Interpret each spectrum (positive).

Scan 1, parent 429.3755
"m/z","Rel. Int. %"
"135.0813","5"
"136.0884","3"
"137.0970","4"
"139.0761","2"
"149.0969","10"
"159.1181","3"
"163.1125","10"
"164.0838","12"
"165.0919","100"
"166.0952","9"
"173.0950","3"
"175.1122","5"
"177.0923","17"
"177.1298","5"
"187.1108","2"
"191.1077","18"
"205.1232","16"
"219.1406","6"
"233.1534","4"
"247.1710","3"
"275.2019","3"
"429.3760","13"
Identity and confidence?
Composition C29H49O2+; not identified further. Class: Prenol lipids. A better scan would help confirm this. Estimated probability 0.94. Elutes at 10.6 min.
Peaks: m/z 429.3760 C29H49O2+ precursor; m/z 233.1534 C15H21O2+ loss of C14H28; m/z 219.1406 C14H19O2+; m/z 205.1232 C13H17O2+; m/z 191.1077 C12H15O2+; m/z 177.1298 C12H17O+; m/z 177.0923 C11H13O2+; m/z 175.1122 C12H15O+; m/z 165.0919 C10H13O2+; m/z 163.1125 C11H15O+; m/z 149.0969 C10H13O+; m/z 137.0970 C9H13O+; m/z 135.0813 C9H11O+
Candidates for C29H48O2 [M+H]+, with the chance of each: C=C(C)CCCC(C)CCCC(C)CCCC1(C)CCc2c(C)c(O)c(C)c(C)c2O1 30%; C=C(C)C(CCC(C)CCCC(C)C)CCC1(C)CCc2c(C)c(O)c(C)c(C)c2O1 3%; something else 67%

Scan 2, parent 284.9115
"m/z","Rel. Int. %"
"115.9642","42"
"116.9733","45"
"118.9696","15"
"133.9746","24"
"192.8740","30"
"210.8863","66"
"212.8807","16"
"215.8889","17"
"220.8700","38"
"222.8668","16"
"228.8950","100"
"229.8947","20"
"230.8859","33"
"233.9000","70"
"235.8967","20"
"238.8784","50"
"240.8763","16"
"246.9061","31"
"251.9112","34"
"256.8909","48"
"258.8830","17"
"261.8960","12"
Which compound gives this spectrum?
Likely inorganic or metal-containing ion. Estimated probability 0.80. Elutes at 10.6 min.

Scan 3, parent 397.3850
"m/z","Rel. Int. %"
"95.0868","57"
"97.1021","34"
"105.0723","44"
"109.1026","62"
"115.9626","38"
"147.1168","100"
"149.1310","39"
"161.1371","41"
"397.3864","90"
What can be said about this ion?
Ion formula probably C29H49+. Estimated probability 0.85. Elutes at 11.0 min.
Peaks: m/z 397.3864 C29H49+ precursor; m/z 147.1168 C11H15+; m/z 109.1026 C8H13+; m/z 97.1021 C7H13+; m/z 95.0868 C7H11+

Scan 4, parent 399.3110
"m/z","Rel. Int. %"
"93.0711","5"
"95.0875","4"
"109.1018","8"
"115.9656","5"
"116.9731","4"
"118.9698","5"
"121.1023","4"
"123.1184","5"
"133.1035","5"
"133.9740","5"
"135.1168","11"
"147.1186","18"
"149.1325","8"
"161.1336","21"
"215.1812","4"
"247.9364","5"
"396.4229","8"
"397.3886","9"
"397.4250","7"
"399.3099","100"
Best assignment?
Candidate ion formulas, none certain: C23H43O5+, score 0.60. If right, neutral C23H42O5, [M+H]+. If C23H43O5+: assigned ions: 215.1812 C16H23+, 161.1336 C12H17+, 149.1325 C11H17+, 147.1186 C11H15+, 135.1168 C10H15+, 133.1035 C10H13+, 123.1184 C9H15+, 121.1023 C9H13+, 109.1018 C8H13+, 95.0875 C7H11+, 93.0711 C7H9+. Elutes at 11.0 min.

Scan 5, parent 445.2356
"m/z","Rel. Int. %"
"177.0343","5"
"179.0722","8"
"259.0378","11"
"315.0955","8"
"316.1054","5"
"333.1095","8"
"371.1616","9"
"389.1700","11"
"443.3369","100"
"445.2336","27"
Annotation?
Ion formula probably C20H39NaO7P+. Much of the strong signal is not assigned to this ion. Elutes at 10.6 min.

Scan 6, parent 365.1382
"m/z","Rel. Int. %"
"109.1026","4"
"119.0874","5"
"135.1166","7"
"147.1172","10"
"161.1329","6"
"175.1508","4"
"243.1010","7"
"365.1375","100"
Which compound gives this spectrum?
Ion formula probably C20H22NaO5+. A better scan would help confirm this. Estimated probability 0.74. Elutes at 10.5 min.
Peaks: m/z 365.1375 C20H22NaO5+ precursor; m/z 175.1508 C13H19+ loss of C7H3NaO5; m/z 161.1329 C12H17+; m/z 147.1172 C11H15+; m/z 119.0874 C9H11+; m/z 109.1026 C8H13+

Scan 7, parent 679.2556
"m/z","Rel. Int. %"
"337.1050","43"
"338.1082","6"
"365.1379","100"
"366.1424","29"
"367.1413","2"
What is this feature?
Candidate ion formulas, none certain: C40H39O10+, score 0.16. Elutes at 10.8 min.

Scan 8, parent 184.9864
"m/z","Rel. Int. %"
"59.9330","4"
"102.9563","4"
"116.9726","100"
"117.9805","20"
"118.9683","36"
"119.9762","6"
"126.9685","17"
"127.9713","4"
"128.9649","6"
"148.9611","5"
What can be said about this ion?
Likely inorganic or metal-containing ion. Estimated probability 0.80. Elutes at 11.1 min.

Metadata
Species: Homo sapiens
Instrument: maXis
Study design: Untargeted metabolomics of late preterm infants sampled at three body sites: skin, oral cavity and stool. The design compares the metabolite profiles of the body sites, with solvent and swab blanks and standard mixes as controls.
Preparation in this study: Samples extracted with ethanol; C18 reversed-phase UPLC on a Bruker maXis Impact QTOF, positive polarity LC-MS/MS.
Method: C18 RP-UPLC maXis Impact positive mode
Material: feces
Clinical group: healthy late preterm infant
